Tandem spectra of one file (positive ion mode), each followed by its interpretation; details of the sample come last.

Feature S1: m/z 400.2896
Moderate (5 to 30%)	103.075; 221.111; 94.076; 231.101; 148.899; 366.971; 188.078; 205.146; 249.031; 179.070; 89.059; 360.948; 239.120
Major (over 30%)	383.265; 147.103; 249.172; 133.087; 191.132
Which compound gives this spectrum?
Fragments with one fitting formula: 89.059 C4H9O2+. Elutes at 3.9 min.

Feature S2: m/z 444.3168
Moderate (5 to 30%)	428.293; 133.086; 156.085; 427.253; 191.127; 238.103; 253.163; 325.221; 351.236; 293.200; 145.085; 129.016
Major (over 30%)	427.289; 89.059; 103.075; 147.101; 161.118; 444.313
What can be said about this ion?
Fragments with one fitting formula: 161.118 C8H17O3+, 133.086 C6H13O3+, 103.075 C5H11O2+. Elutes at 4.0 min.

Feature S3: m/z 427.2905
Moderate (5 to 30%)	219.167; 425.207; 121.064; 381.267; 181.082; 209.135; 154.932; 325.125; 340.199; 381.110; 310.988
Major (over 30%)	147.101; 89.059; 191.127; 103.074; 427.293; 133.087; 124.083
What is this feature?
Fragments with one fitting formula: 147.101 C7H15O3+, 89.059 C4H9O2+. Elutes at 4.0 min.

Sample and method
Source: Homo sapiens
MS platform: maXis 4G
Preparation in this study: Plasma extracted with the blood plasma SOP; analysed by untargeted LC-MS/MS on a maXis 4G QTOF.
Material: blood plasma
Clinical group: healthy
Project: Nobel twin study blood plasma
